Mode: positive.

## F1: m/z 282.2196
strong (>30%): 134.095 [C9H12N+] 282.220 [C20H28N+ precursor]
medium (5-30%): 135.099 210.126 [C15H16N+ loss of C5H12] 211.135
weak (<5%): 106.059 170.099 201.077 212.134 224.146 246.902
What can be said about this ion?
Tentatively N-phenyl-4-(2,4,4-trimethylpentan-2-yl)aniline, CC(C)(C)CC(C)(C)c1ccc(Nc2ccccc2)cc1 (C20H27N, [M+H]+). Class: Benzene and substituted derivatives. RT 487 s.
Ranked candidates for C20H27N [M+H]+: N-phenyl-4-(2,4,4-trimethylpentan-2-yl)aniline, CC(C)(C)CC(C)(C)c1ccc(Nc2ccccc2)cc1 57% | DBDPA, CC(C)(C)c1ccc(Nc2ccc(C(C)(C)C)cc2)cc1 10% | 4-(2-methylheptan-2-yl)-N-phenylaniline, CCCCCC(C)(C)c1ccc(Nc2ccccc2)cc1 6% | not listed 27%

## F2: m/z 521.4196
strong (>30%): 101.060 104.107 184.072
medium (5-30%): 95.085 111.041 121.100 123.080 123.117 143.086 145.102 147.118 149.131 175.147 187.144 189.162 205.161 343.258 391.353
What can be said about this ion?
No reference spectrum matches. No confident formula. By mass alone: 145.102 C11H13+, 123.117 C9H15+, 104.107 C5H14NO+, 95.085 C7H11+. RT 495 s.

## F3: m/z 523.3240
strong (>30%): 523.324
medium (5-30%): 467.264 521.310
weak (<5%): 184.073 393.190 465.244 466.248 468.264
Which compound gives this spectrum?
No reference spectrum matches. Tentative formulas, best first: C29H47O8+ 0.42. RT 498 s.

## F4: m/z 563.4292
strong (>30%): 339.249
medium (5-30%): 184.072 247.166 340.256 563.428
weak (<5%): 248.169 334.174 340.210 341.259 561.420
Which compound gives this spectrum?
Ion formula probably C32H60NaO6+. RT 503 s.

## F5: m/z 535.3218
strong (>30%): 535.322 [C28H48NaO8+ precursor]
medium (5-30%): 479.260 [C24H40NaO8+ loss of C4H8]
weak (<5%): 123.128 184.071 227.102 [C13H16NaO2+] 255.142 [C10H23O7+] 255.165 279.155 282.278 307.109 363.161 423.195 [C20H32NaO8+] 424.199 480.263 533.377
What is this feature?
Ion C28H48NaO8+, likely [M+Na]+ of C28H48O8; structure open. This ion alone may not settle the call. RT 509 s.

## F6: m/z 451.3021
strong (>30%): 451.301 [C24H44NaO6+ precursor]
medium (5-30%): 339.177 [C16H28NaO6+]
weak (<5%): 95.086 [C7H11+] 97.101 [C7H13+] 120.090 187.150 215.143 [C15H19O+] 261.215 [C16H30NaO+] 277.253 [C19H33O+]
Annotation?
Ion formula probably C24H44NaO6+. RT 515 s.

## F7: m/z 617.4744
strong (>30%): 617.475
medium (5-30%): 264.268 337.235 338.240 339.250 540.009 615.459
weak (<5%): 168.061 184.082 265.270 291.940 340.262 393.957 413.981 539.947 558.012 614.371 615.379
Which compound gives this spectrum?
Ion C36H66NaO6+, likely [M+Na]+ of C36H66O6; structure open. This scan alone may not settle the call. RT 533 s.

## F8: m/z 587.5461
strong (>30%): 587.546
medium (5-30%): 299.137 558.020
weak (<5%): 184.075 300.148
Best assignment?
The ion is C36H72N2NaO2+. This ion alone may not settle the call. RT 557 s.

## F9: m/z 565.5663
strong (>30%): 282.278 [C18H36NO+] 310.310 [C20H40NO+]
medium (5-30%): 281.294 [C18H37N2+] 283.283 299.303 [C18H39N2O+] 309.324 [C20H41N2+] 311.314 327.337 [C20H43N2O+]
weak (<5%): 300.306 328.337 565.567 [C36H73N2O2+ precursor]
Which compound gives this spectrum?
[M+H]+ of C36H72N2O2; probably N-[2-(hexadecanoylamino)ethyl]octadecanamide, CCCCCCCCCCCCCCCCCC(=O)NCCNC(=O)CCCCCCCCCCCCCCC or a near isomer. Class: Fatty Acyls. RT 558 s.
Ranked candidates for C36H72N2O2 [M+H]+: N-[2-(hexadecanoylamino)ethyl]octadecanamide, CCCCCCCCCCCCCCCCCC(=O)NCCNC(=O)CCCCCCCCCCCCCCC 73% | not listed 27%

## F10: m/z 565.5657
strong (>30%): 282.278 [C18H36NO+] 310.311 [C20H40NO+]
medium (5-30%): 281.292 [C18H37N2+] 283.279 284.289 299.306 [C18H39N2O+] 300.309 309.325 [C20H41N2+] 311.310 312.323 [C20H42NO+] 327.334 [C20H43N2O+]
weak (<5%): 134.061 565.571
Which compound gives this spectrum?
[M+H]+ of C36H72N2O2; probably N-[2-(hexadecanoylamino)ethyl]octadecanamide, CCCCCCCCCCCCCCCCCC(=O)NCCNC(=O)CCCCCCCCCCCCCCC or a near isomer. Class: Fatty Acyls. RT 593 s.
Ranked candidates for C36H72N2O2 [M+H]+: N-[2-(hexadecanoylamino)ethyl]octadecanamide, CCCCCCCCCCCCCCCCCC(=O)NCCNC(=O)CCCCCCCCCCCCCCC 73% | not listed 27%

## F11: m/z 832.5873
strong (>30%): 184.072 649.516 832.591
medium (5-30%): 86.098 133.084 146.981 [C2H5NaO4P+] 185.081 [C9H13O4+] 195.048 341.298 628.541 650.521 773.506 [C43H75NaO8P+ loss of C3H9N] 774.503 [C42H74NNaO8P+ loss of C4H10] 774.570 776.592
weak (<5%): 191.072 489.235 [C25H39NaO6P+] 652.512
Identity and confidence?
Ion formula probably C46H84NNaO8P+. Class: Glycerophospholipids. RT 596 s.

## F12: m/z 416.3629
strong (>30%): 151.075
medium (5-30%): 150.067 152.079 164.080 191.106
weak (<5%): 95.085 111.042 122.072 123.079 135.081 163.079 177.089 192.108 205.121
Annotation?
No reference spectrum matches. Tentative formulas, best first: C26H46N3O+ 0.60. If right, neutral C26H45N3O, [M+H]+. Under C26H46N3O+: fragment formulas: 164.080 C8H10N3O+, 150.067 C7H8N3O+, 123.079 C8H11O+. RT 600 s.

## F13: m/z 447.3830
strong (>30%): 163.076 165.090 [C10H13O2+]
medium (5-30%): 107.087 135.079 [C9H11O+] 139.071 149.094 [C10H13O+] 163.052 163.112 [C11H15O+] 164.077 166.094 177.089 [C11H13O2+] 181.088 191.104 [C12H15O2+] 233.148 247.166 [C16H23O2+] 275.196 429.370 [C29H49O2+ loss of H2O] 447.382 [C29H51O3+ precursor]
Which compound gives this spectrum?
Ion C29H51O3+, likely [M+H]+ of C29H50O3; structure open. Class: Prenol lipids. RT 606 s.
Ranked candidates for C29H50O3 [M+H]+: Tocopherylquinone, CC1=C(C)C(=O)C(CCC(C)(O)CCCC(C)CCCC(C)CCCC(C)C)=C(C)C1=O 50% | CC1=C(C)C(=O)C2(CCC(C)CCCC(C)CCCC(C)CCCC(C)C)OC2(C)C1=O 6% | CC1=C(C)C2=C(CCC(C)(CCCC(C)CCCC(C)CCCC(C)C)O2)C(C)(O)C1=O 6% | Cc1c(O)c(C)c2c(c1CO)OC(C)(CCCC(C)CCCC(C)CCCC(C)C)CC2 5% | CC1=C(C)C(C)(O)C(=O)C2=C1OC(C)(CCCC(C)CCCC(C)CCCC(C)C)CC2 4% | not listed 29%

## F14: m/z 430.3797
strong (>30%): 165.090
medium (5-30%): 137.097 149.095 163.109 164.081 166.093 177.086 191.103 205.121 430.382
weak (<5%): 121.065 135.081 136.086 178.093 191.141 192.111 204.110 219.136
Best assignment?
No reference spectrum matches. Tentative formulas, best first: C27H48N3O+ 0.16. By mass alone: 137.097 C9H13O+. RT 617 s.

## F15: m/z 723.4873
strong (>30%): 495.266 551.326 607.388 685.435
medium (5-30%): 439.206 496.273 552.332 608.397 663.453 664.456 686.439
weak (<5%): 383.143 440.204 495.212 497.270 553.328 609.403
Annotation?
Ion formula probably C39H73NaO8P+. This ion alone may not settle the call. Much of the strong signal is not assigned to this ion. RT 642 s.

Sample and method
Species: Homo sapiens
Mass spectrometer: maXis
Run details: material: plasma
Project: S aureus infection biomarkers
MassIVE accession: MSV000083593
